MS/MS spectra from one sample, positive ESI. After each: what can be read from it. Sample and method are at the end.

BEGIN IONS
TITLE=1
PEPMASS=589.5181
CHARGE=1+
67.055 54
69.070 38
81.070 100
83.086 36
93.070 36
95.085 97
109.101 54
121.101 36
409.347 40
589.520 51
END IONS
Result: Ion C38H69O4+, likely [M+H-H2O]+ of C38H70O5; structure open. Likely class: Glycerolipids. Estimated probability 0.83. Retention time: 7.6 min.
Assigned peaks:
67.055 = C5H7+
69.070 = C5H9+
81.070 = C6H9+
83.086 = C6H11+
93.070 = C7H9+
95.085 = C7H11+
109.101 = C8H13+
589.520 = C38H69O4+ precursor

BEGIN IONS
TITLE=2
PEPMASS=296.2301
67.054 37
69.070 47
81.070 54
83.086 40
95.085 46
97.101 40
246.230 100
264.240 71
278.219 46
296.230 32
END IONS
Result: The ion is C18H31O3+. The selected precursor is its M+1 isotope peak. Retention time: 7.7 min.

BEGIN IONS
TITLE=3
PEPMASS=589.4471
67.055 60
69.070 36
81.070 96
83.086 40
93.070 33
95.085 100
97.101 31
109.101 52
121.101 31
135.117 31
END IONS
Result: A weak lead: FA 18:3;O, C18H30O3, [2M+H]+. This ion alone may not settle the call. Estimated probability 0.55. Retention time: 7.7 min.
Assigned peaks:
67.055 = C5H7+
69.070 = C5H9+
81.070 = C6H9+
83.086 = C6H11+
93.070 = C7H9+
95.085 = C7H11+
97.101 = C7H13+
109.101 = C8H13+

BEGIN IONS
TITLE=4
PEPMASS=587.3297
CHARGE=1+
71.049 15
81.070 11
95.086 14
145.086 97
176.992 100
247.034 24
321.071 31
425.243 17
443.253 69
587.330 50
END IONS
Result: Tentative composition C28H53NaO9P+. Retention time: 7.8 min.
Assigned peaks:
71.049 = C4H7O+
81.070 = C6H9+
95.086 = C7H11+
145.086 = C7H13O3+
176.992 = C3H7NaO5P+
247.034 = C7H13NaO6P+
425.243 = C21H39NaO5P+
443.253 = C21H41NaO6P+
587.330 = C28H53NaO9P+ precursor

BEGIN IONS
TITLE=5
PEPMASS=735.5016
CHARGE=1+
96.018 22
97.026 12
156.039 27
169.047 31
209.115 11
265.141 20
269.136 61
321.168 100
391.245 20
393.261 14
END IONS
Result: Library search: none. Formula candidates: C40H72NaO10+, score 0.16. Retention time: 8.0 min.

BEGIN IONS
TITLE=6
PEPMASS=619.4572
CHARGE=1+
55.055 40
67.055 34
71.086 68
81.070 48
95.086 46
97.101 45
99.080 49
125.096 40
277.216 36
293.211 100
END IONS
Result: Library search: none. Formula candidates: C37H63O7+, score 0.75. If right, neutral C37H62O7, [M+H]+. If C37H63O7+: assigned ions: 293.211 C18H29O3+, 277.216 C18H29O2+, 125.096 C8H13O+, 99.080 C6H11O+, 97.101 C7H13+, 95.086 C7H11+, 81.070 C6H9+, 71.086 C5H11+, 67.055 C5H7+, 55.055 C4H7+. Retention time: 8.0 min.

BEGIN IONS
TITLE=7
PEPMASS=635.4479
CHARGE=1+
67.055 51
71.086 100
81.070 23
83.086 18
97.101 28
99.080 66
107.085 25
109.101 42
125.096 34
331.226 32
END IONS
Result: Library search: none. Formula candidates: C35H64NaO8+, score 0.10. Low-mass fragments fit 125.096 C8H13O+, 109.101 C8H13+, 107.085 C8H11+, 99.080 C6H11O+, 97.101 C7H13+, 83.086 C6H11+, 81.070 C6H9+, 71.086 C5H11+, 67.055 C5H7+. Retention time: 8.1 min.

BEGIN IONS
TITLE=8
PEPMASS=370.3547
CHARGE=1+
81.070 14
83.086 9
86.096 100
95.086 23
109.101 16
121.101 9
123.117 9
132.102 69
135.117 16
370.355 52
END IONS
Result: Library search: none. Formula: undetermined. Low-mass fragments fit 132.102 C6H14NO2+, 123.117 C9H15+, 109.101 C8H13+, 95.086 C7H11+, 86.096 C5H12N+, 83.086 C6H11+, 81.070 C6H9+. Commonly read as 86.096 (leucine or isoleucine immonium), though other structures fit. Retention time: 8.2 min.

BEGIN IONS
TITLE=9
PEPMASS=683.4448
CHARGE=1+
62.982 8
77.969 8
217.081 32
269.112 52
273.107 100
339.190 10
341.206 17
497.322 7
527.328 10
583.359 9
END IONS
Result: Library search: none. Formula: undetermined. Retention time: 8.4 min.

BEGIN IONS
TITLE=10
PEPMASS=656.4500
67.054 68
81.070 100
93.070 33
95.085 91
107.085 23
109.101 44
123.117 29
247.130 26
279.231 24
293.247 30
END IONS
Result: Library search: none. Formula candidates: C39H62NO7+, score 0.15. Low-mass fragments fit 123.117 C9H15+, 109.101 C8H13+, 107.085 C8H11+, 95.085 C7H11+, 93.070 C7H9+, 81.070 C6H9+, 67.054 C5H7+. Retention time: 8.4 min.

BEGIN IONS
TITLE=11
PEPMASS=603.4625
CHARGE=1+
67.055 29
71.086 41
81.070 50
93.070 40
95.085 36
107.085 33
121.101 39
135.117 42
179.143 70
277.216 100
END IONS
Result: Tentative composition C37H63O6+. Estimated probability 0.74. Retention time: 8.4 min.
Assigned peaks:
67.055 = C5H7+
71.086 = C5H11+
81.070 = C6H9+
93.070 = C7H9+
95.085 = C7H11+
107.085 = C8H11+
179.143 = C12H19O+
277.216 = C18H29O2+

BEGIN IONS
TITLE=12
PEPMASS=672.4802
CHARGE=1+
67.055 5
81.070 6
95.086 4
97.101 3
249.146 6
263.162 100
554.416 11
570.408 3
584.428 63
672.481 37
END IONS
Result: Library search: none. Formula candidates: C38H67NNaO7+, score 0.15. Low-mass fragments fit 81.070 C6H9+. Retention time: 8.4 min.

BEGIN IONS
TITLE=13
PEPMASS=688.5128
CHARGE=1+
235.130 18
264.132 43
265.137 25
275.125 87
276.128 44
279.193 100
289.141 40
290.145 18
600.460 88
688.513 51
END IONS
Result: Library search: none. Formula: undetermined. Retention time: 8.4 min.

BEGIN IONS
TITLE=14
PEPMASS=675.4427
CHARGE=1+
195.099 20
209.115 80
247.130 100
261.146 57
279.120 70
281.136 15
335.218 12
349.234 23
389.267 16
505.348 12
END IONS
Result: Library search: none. Formula candidates: C37H64NaO9+, score 0.23. Retention time: 8.5 min.

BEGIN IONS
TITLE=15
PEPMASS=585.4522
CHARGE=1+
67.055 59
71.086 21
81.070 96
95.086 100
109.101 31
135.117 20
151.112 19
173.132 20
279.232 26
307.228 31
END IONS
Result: Tentative composition C37H61O5+. Retention time: 8.6 min.
Assigned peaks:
67.055 = C5H7+
71.086 = C5H11+
81.070 = C6H9+
95.086 = C7H11+
109.101 = C8H13+
151.112 = C10H15O+
173.132 = C13H17+
279.232 = C18H31O2+

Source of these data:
Source given for the study: environmental samples
Mass spectrometer: Q Exactive
Study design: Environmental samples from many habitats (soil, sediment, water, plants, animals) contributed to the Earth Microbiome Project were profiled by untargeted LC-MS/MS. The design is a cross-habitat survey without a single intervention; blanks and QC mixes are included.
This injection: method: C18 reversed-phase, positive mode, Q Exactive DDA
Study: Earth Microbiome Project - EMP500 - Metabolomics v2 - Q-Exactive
